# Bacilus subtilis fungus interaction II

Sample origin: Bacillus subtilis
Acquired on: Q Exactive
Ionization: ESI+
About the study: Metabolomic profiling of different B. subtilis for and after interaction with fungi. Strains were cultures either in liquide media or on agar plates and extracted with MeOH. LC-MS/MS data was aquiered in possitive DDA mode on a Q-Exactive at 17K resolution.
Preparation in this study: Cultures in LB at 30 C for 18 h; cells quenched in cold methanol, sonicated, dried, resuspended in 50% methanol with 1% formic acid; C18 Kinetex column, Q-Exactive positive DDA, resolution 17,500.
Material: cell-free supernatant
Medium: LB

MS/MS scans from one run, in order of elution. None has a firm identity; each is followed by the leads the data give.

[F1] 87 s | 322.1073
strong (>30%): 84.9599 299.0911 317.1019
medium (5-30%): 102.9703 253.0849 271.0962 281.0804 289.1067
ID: Probably not a sample metabolite as such: calcium adduct ion, CaC13H20N3O4+.

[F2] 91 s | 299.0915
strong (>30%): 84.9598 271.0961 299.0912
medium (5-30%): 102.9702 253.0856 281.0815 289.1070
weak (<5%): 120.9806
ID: Probably not a sample metabolite as such: calcium adduct ion, CaC11H19N2O5+.

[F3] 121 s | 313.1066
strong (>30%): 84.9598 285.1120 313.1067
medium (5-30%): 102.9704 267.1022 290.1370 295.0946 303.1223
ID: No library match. No confident formula.

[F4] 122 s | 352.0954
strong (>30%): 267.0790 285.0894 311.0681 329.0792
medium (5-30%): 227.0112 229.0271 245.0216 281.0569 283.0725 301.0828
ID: Probably not a sample metabolite as such: iron adduct ion, FeC14H22N3O4+. A better scan would help confirm this.

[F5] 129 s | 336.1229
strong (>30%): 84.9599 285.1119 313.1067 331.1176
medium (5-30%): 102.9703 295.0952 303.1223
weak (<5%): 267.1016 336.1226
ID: Probably not a sample metabolite as such: calcium adduct ion, CaC14H22N3O4+.

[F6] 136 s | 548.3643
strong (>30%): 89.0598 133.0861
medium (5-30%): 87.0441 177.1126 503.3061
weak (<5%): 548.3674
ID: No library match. No confident formula.

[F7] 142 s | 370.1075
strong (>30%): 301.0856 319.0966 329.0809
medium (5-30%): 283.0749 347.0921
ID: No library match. No confident formula.

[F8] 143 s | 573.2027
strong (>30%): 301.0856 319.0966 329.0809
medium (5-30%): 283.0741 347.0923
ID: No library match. No confident formula.

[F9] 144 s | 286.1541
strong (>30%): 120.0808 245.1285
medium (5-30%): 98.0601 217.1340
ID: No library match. No confident formula.

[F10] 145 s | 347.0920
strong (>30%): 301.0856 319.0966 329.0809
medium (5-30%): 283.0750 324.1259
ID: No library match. No confident formula.

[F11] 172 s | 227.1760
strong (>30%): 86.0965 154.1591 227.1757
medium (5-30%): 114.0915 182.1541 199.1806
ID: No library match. No confident formula.

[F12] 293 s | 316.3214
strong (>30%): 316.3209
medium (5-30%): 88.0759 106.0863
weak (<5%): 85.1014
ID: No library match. No confident formula.

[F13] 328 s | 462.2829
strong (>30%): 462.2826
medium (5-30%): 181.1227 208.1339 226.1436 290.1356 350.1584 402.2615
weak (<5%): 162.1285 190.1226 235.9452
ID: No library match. No confident formula.

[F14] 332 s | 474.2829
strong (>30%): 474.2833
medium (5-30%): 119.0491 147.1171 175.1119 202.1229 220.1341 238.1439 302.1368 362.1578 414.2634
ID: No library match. No confident formula.

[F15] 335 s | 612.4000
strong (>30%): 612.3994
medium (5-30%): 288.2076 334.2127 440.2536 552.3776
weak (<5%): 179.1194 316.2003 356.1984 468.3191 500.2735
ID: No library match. No confident formula.

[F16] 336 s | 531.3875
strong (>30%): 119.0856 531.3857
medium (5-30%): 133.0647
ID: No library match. No confident formula.

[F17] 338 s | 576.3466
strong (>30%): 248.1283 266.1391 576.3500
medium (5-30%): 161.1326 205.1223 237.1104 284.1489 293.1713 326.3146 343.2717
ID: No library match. No confident formula.

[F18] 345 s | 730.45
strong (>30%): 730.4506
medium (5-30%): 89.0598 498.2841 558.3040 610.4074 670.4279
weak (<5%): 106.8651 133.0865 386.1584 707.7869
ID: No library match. No confident formula.

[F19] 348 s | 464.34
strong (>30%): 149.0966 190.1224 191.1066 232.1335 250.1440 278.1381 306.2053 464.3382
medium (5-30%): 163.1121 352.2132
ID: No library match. No confident formula.

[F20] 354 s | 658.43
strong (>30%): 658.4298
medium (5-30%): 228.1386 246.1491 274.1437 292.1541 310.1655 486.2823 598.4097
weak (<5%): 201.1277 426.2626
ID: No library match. No confident formula.

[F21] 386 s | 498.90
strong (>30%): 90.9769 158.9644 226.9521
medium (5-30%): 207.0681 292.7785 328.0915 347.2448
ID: Probably not a sample metabolite as such: salt cluster ion, C7H3O10F6Na6+.

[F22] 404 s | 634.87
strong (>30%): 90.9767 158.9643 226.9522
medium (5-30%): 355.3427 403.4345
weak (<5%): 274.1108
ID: Likely inorganic or metal-containing ion.

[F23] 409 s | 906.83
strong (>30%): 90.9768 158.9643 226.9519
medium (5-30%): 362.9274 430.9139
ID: Probably not a sample metabolite as such: salt cluster ion, C13H13O26Na14+. A better scan would help confirm this.

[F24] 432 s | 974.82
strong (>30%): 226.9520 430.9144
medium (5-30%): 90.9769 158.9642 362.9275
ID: Probably not a sample metabolite as such: salt cluster ion, C14H10O24F6Na13+.

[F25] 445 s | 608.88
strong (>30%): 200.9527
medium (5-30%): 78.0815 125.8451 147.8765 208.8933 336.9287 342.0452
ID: Likely inorganic or metal-containing ion.

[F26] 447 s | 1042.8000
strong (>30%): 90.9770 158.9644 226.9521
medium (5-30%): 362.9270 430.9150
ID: Probably not a sample metabolite as such: salt cluster ion, C15H11O26F6Na14+.

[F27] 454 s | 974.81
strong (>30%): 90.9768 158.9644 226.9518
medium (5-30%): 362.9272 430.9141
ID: Probably not a sample metabolite as such: salt cluster ion, C14H10O24F6Na13+.

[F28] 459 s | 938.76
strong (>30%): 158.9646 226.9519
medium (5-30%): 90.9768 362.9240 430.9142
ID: Probably not a sample metabolite as such: salt cluster ion, C11H15O24Cl2Na13K+.

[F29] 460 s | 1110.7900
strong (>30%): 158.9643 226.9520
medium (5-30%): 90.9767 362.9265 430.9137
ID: Probably not a sample metabolite as such: salt cluster ion, C16H12O28F6Na15+.

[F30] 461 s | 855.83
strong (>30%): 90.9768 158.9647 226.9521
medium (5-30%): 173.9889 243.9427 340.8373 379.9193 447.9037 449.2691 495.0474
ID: Probably not a sample metabolite as such: salt cluster ion, C11H11NO25Na13+.
